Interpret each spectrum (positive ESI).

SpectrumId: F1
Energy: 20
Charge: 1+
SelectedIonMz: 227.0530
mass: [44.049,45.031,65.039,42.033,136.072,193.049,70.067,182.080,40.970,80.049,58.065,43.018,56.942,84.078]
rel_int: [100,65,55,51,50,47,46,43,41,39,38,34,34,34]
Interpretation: By mass alone: 80.049 C5H6N+, 44.049 C2H6N+, 43.018 C2H3O+. It comes off at 4.7 min.

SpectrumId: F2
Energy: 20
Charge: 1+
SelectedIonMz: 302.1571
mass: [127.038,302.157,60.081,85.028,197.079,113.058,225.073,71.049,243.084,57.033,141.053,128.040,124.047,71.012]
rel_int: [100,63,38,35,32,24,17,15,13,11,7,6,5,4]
annotation: ["C6H7O3+","C14H24NO6+ (precursor)","C3H10N+","C4H5O2+","C10H13O4+","C6H9O2+",null,"C4H7O+","C11H15O6+ (C3H9N lost)","C3H5O+",null,null,null,"C3H3O2+"]
Interpretation: Ion C14H24NO6+, likely [M+H]+ of C14H23NO6; structure open. Likely class: Fatty Acyls. Confidence 0.90. It comes off at 5.3 min.

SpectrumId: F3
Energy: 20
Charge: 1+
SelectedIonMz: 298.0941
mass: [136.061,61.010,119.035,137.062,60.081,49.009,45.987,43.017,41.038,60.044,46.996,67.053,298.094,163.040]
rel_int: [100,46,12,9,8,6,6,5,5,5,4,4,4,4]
annotation: ["C5H6N5+ protonated adenine","C2H5S+","C5H3N4+",null,"C3H10N+",null,null,"C2H3O+","C3H5+","C2H6NO+",null,null,"C11H16N5O3S+ (precursor)",null]
Interpretation: Likely 5'-methylthioadenosine, CSCC1OC(n2cnc3c(N)ncnc32)C(O)C1O (C11H15N5O3S, [M+H]+). Confidence 0.79. It comes off at 5.8 min.
Possible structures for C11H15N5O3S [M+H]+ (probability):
- 5'-methylthioadenosine, CSCC1OC(n2cnc3c(N)ncnc32)C(O)C1O (0.79)
- other (0.21)

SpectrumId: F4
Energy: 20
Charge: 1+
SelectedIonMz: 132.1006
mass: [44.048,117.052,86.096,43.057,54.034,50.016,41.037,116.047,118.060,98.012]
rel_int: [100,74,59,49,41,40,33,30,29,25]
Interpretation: The ion is C6H14NO2+. It comes off at 5.9 min.

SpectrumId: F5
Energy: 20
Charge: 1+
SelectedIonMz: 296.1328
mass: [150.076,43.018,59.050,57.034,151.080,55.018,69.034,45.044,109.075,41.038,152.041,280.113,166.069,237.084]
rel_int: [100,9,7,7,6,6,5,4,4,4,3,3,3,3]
annotation: ["C6H8N5+","C2H3O+",null,null,null,"C3H3O+",null,null,null,null,null,null,null,null]
Interpretation: Ion C12H18N5O4+, likely [M+H]+ of C12H17N5O4; structure open. Confidence 0.80. It comes off at 5.6 min.

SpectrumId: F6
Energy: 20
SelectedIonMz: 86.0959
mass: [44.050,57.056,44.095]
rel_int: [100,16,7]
annotation: ["C2H6N+ (C3H6 lost)",null,null]
Interpretation: Tentative composition C5H12N+. Possibly formed in the source. Confidence 0.78. It comes off at 5.2 min.

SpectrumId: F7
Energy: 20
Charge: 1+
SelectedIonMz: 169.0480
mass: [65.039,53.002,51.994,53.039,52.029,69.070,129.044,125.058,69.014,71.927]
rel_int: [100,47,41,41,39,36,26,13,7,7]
annotation: ["C5H5+","C3HO+","C3O+•",null,null,"C5H9+ (C3O4 lost)",null,null,null,null]
Interpretation: Tentative composition C8H9O4+. Confidence 0.76. It comes off at 6.1 min.
Possible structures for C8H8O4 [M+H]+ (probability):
- 3-hydroxy-5-methoxybenzoic acid, COc1cc(O)cc(C(=O)O)c1 (0.10)
- 5-Hydroxyvanillin, COc1cc(C=O)cc(O)c1O (0.04)
- other (0.86)

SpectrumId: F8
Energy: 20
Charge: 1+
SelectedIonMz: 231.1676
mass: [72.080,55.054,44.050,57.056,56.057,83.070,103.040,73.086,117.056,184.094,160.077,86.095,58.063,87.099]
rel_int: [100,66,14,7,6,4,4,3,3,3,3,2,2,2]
annotation: ["C4H10N+","C4H7+","C2H6N+",null,null,null,null,null,null,null,null,null,null,null]
Interpretation: Tentatively Valylleucine, CC(C)CC(NC(=O)C(N)C(C)C)C(=O)O or a related isomer (C11H22N2O3, [M+H]+). Likely class: Carboxylic acids and derivatives. Confidence 0.58. It comes off at 5.9 min.
Possible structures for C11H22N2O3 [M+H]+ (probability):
- Valylleucine, CC(C)CC(NC(=O)C(N)C(C)C)C(=O)O (0.58)
- ValylIsoleucine, CCC(C)C(NC(=O)C(N)C(C)C)C(=O)O (0.04)
- other (0.38)

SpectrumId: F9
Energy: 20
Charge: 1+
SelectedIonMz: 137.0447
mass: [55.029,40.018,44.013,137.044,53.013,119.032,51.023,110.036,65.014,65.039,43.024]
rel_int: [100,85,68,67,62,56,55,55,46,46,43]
annotation: ["C2H3N2+ (C3H2N2O lost)","C2H2N+ (C3H3N3O lost)","CH2NO+ (C4H3N3 lost)","C5H5N4O+ (precursor)","C2HN2+ (C3H4N2O lost)",null,null,null,"C3HN2+ (C2H4N2O lost)",null,null]
Interpretation: Likely Allopurinol, Oc1ncnc2n[nH]cc12 (C5H4N4O, [M+H]+). Likely class: Imidazopyrimidines. Confidence 0.77. It comes off at 4.7 min.
Possible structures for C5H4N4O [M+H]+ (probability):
- Allopurinol, Oc1ncnc2n[nH]cc12 (0.77)
- Hypoxanthine, Oc1ncnc2nc[nH]c12 (0.12)
- 8H-purin-2-ol, Oc1ncc2c(n1)=NCN=2 (0.04)
- other (0.07)

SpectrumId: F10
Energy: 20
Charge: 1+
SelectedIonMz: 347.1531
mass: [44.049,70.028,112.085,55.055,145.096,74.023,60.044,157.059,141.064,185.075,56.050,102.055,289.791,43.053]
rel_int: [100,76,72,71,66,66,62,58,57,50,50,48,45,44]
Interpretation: By mass alone: 157.059 C6H9N2O3+, 145.096 C6H13N2O2+, 74.023 C2H4NO2+, 70.028 C3H4NO+, 60.044 C2H6NO+, 44.049 C2H6N+, 43.053 C3H7+. It comes off at 4.5 min.

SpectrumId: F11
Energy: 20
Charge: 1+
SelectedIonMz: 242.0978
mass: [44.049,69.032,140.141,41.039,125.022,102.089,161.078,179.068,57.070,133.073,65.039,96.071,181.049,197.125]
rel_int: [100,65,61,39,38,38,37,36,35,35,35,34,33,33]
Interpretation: The ion is C9H17NNaO5+. Another ion of the same compound would help confirm this. It comes off at 5.5 min.

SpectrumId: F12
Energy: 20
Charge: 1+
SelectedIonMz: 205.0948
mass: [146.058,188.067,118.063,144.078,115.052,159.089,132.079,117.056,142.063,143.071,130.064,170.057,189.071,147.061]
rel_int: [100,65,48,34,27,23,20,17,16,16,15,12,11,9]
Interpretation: The ion is C11H13N2O2+. This scan alone may not settle the call. Much of the strong signal is not assigned to this ion. It comes off at 5.9 min.

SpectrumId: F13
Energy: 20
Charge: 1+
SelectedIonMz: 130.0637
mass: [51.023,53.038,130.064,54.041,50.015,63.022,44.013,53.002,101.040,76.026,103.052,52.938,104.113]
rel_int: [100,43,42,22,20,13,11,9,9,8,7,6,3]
annotation: ["C4H3+ (C5H5N lost)","C4H5+ (C5H3N lost)","C9H8N+ (precursor)",null,"C4H2+•","C5H3+ (C4H5N lost)",null,null,null,null,null,null,null]
Interpretation: The ion is C9H8N+. This scan alone may not settle the call. Confidence 0.98. It comes off at 4.4 min.

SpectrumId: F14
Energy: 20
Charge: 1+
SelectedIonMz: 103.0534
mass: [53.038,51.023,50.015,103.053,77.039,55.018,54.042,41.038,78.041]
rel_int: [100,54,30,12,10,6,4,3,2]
annotation: ["C4H5+ (C4H2 lost)","C4H3+ (C4H4 lost)","C4H2+•","C8H7+ (precursor)","C6H5+ (C2H2 lost)",null,null,null,null]
Interpretation: Tentative composition C8H7+. Confidence 0.68. It comes off at 5.1 min.

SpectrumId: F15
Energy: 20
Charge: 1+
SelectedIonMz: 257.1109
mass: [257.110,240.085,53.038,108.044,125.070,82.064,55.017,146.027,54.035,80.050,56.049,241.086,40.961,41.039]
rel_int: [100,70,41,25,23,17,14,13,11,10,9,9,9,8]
annotation: ["C11H17N2O5+ (precursor)","C11H14NO5+ (NH3 lost)","C4H5+","C6H6NO+","C6H9N2O+","C5H8N+","C3H3O+",null,null,"C5H6N+","C3H6N+",null,null,"C3H5+"]
Interpretation: Tentative composition C11H17N2O5+. This scan alone may not settle the call. Confidence 0.88. It comes off at 4.7 min.
Possible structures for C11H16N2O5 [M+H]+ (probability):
- 1-(beta-Ribofuranosyl)-1,4-dihydronicotinamide, NC(=O)C1=CN(C2OC(CO)C(O)C2O)C=CC1 (0.31)
- NC(=O)C1=CC=CN(C2OC(CO)C(O)C2O)C1 (0.05)
- NC(=O)C1=CN(C2OC(CO)C(O)C2O)CC=C1 (0.04)
- other (0.60)

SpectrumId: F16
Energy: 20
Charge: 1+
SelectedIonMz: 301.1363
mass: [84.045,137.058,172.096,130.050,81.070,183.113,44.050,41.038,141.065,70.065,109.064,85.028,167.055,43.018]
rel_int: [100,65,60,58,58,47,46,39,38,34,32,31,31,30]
annotation: ["C4H6NO+","C8H9O2+","C8H14NO3+",null,"C6H9+",null,"C2H6N+","C3H5+","C6H9N2O2+","C4H8N+","C7H9O+","C4H5O2+",null,"C2H3O+"]
Interpretation: Tentative composition C13H21N2O6+. Likely class: Carboxylic acids and derivatives. Confidence 0.54. It comes off at 6.0 min.

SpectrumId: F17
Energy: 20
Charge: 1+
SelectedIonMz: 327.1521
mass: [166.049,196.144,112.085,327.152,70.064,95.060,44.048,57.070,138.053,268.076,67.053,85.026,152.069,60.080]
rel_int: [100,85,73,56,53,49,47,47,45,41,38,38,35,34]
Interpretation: By mass alone: 152.069 C8H10NO2+, 95.060 C5H7N2+, 70.064 C4H8N+, 60.080 C3H10N+. It comes off at 5.6 min.

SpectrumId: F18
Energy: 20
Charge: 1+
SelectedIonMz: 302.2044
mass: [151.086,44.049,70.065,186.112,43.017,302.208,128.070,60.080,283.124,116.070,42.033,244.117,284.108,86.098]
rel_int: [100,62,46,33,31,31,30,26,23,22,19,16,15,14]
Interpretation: Tentative formulas, best first: C14H28N3O4+ (66% of fragment height). Top candidate: [M+H]+ of C14H27N3O4. Under C14H28N3O4+: assigned ions: 186.112 C9H16NO3+, 151.086 C8H11N2O+, 128.070 C6H10NO2+, 116.070 C5H10NO2+, 70.065 C4H8N+, 60.080 C3H10N+, 44.049 C2H6N+, 43.017 C2H3O+, 42.033 C2H4N+. It comes off at 4.8 min.

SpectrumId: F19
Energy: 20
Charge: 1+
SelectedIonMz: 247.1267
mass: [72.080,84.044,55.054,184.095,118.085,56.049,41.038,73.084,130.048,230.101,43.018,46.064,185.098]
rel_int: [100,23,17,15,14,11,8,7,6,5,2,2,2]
annotation: ["C4H10N+","C4H6NO+","C4H7+","C9H14NO3+ (CH5NO2 lost)","C5H12NO2+","C3H6N+","C3H5+",null,"C5H8NO3+","C10H16NO5+ (NH3 lost)",null,null,null]
Interpretation: [M+H]+ of C10H18N2O5; best candidate, uncertain: gamma-glutamylvaline, CC(C)C(NC(=O)CCC(N)C(=O)O)C(=O)O. Likely class: Carboxylic acids and derivatives. Confidence 0.70. It comes off at 5.0 min.
Possible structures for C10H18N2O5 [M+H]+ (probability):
- gamma-glutamylvaline, CC(C)C(NC(=O)CCC(N)C(=O)O)C(=O)O (0.70)
- other (0.30)

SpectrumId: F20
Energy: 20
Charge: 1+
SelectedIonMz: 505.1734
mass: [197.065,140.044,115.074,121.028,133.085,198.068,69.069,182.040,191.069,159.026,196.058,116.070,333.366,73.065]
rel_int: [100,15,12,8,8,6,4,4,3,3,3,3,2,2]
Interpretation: By mass alone: 140.044 C5H6N3O2+, 133.085 C6H13O3+. It comes off at 5.8 min.

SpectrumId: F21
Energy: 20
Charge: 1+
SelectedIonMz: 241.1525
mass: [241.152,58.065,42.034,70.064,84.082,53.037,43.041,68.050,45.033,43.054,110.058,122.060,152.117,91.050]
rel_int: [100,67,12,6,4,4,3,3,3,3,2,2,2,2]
annotation: ["C12H21N2O3+ (precursor)","C3H8N+","C2H4N+","C4H8N+",null,null,null,"C4H6N+","C2H5O+","C3H7+",null,null,null,null]
Interpretation: Tentative composition C12H21N2O3+. Confidence 0.88. It comes off at 4.5 min.

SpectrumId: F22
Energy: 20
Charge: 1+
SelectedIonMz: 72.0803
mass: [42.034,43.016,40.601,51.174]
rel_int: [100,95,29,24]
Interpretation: The ion is C4H10N+. This scan alone may not settle the call. Much of the strong signal is not assigned to this ion. It comes off at 5.8 min.

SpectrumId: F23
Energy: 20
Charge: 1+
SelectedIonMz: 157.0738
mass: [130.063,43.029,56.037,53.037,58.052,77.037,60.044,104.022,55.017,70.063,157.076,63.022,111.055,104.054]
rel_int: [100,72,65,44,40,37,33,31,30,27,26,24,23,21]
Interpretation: Mass differences fit HCN to 130.063. It comes off at 4.4 min.

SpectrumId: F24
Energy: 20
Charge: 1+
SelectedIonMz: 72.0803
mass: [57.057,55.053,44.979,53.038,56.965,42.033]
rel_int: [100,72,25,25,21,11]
annotation: [null,"C4H7+ (NH3 lost)",null,null,null,"C2H4N+ (C2H6 lost)"]
Interpretation: The ion is C4H10N+. Confidence 0.91. It comes off at 5.0 min.
Possible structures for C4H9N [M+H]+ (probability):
- Pyrrolidine, C1CCNC1 (0.19)
- butan-2-imine, CCC(C)=N (0.04)
- 2,3-dimethylaziridine, CC1NC1C (0.04)
- butan-1-imine, CCCC=N (0.03)
- 2-methylpropan-1-imine, CC(C)C=N (0.03)
- other (0.67)

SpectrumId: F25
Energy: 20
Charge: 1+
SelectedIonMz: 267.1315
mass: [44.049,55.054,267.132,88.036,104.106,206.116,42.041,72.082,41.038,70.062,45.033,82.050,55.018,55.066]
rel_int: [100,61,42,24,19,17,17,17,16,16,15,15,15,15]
annotation: ["C2H6N+","C4H7+","C13H19N2O4+ (precursor)",null,"C5H14NO+","C12H16NO2+ (CH3NO2 lost)",null,null,"C3H5+",null,"C2H5O+",null,"C3H3O+",null]
Interpretation: Tentative composition C13H19N2O4+. This spectrum alone may not be enough to confirm it. Confidence 0.61. It comes off at 5.4 min.

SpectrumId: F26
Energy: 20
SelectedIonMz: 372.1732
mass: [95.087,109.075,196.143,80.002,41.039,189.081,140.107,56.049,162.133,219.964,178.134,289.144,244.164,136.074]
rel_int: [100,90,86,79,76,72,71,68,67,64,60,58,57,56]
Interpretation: Mass differences fit C6H8O6 to 196.143. By mass alone: 109.075 C6H9N2+, 56.049 C3H6N+. The spectrum may be mixed. It comes off at 4.4 min.

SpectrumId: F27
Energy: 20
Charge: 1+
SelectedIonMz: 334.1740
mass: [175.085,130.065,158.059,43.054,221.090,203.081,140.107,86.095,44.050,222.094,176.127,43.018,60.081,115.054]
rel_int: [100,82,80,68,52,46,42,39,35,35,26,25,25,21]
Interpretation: By mass alone: 115.054 C9H7+, 60.081 C3H10N+, 43.054 C3H7+, 43.018 C2H3O+. It comes off at 5.8 min.

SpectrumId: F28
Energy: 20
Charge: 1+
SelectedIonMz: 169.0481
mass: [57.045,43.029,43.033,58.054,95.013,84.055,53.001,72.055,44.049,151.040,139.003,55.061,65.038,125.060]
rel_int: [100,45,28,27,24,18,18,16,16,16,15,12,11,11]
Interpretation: Mass differences fit CO2 to 125.060. By mass alone: 72.055 C2H6N3+, 65.038 C5H5+. It comes off at 5.5 min.

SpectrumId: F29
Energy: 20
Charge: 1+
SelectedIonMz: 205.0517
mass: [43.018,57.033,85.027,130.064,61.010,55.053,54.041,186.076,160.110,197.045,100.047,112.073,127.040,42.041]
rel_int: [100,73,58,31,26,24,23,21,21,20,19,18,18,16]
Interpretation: By mass alone: 130.064 C9H8N+, 57.033 C3H5O+, 43.018 C2H3O+. It comes off at 4.5 min.

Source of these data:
Source: Homo sapiens
Instrument: Bruker TIMS tof MS
Preparation in this study: Urine centrifuged, passed through 10 kDa FASP membrane (filtrate and residue collected) or left untreated, water-diluted; reversed-phase C18 LC, Bruker timsTOF/QTOF, positive mode, auto-MS/MS.
Study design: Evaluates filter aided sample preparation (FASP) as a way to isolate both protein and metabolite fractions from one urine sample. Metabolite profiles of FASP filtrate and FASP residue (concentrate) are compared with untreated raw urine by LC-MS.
Material: urine
Extract: FASP residue (concentrate)
This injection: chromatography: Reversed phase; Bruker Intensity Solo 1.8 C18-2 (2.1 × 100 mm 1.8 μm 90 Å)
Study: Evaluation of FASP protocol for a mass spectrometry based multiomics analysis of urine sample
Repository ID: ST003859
